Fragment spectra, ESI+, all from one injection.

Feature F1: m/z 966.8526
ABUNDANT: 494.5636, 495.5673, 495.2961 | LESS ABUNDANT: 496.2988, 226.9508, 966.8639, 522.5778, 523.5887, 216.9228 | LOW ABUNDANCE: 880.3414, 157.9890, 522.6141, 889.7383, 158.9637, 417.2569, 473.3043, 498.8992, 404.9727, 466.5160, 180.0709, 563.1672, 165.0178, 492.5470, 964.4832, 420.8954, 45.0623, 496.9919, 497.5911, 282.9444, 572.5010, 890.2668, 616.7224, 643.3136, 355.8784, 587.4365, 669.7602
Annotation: Best ion formula, uncertain: C62H112NO6+. Retention 608 s.

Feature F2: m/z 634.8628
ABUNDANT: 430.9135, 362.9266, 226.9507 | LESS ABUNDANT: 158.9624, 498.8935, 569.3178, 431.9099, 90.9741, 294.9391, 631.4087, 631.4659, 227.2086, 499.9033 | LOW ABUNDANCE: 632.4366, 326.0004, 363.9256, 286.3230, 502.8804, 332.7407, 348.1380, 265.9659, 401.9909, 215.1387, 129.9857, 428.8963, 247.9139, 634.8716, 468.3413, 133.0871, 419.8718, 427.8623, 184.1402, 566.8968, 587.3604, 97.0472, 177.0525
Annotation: Reads as inorganic or metal-containing ion. This scan alone may not settle the call. Retention 665 s.

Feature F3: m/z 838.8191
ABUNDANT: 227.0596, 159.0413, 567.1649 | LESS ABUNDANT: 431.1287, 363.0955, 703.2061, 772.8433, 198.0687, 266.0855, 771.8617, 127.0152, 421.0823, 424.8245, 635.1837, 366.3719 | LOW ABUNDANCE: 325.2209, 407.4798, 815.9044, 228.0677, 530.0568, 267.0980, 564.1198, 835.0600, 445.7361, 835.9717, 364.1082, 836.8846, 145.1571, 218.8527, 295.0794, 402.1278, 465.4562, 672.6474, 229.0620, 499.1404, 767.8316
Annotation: Reads as salt cluster ion (C9H11N2O25Na11K+). This scan alone may not settle the call. Retention 697 s.

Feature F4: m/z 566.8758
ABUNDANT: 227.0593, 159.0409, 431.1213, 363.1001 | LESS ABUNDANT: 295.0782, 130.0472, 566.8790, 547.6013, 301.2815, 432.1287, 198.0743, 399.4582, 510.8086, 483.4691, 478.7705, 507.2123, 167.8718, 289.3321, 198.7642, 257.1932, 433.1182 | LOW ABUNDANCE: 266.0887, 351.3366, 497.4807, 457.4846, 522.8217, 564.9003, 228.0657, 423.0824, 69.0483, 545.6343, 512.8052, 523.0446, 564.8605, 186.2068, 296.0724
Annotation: Reads as inorganic or metal-containing ion. This scan alone may not settle the call. Retention 703 s.

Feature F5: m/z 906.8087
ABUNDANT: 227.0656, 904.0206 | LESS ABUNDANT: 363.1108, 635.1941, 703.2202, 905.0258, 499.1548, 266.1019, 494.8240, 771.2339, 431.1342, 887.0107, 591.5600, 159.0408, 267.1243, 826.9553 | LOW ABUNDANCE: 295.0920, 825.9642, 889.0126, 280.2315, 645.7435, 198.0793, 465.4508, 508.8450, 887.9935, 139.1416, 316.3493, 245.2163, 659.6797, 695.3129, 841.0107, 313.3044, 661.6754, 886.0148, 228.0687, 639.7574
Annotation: Best ion formula, uncertain: C56H108NO7+. This ion alone may not settle the call. Some main peaks are unassigned, so the spectrum may be mixed. Retention 721 s.

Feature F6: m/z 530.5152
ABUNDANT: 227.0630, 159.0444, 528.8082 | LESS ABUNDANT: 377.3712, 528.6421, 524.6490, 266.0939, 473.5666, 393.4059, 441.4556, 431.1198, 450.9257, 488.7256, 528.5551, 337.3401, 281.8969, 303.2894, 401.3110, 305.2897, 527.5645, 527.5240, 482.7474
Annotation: Best ion formula, uncertain: C32H68NO4+. This ion alone may not settle the call. Retention 746 s.

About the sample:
Species: Cyanobacteria
Instrument: maXis
Preparation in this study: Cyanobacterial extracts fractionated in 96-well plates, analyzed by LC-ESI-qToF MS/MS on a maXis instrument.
Method: LC-ESI-qToF MS/MS, maXis
Study: Cyanobacteria
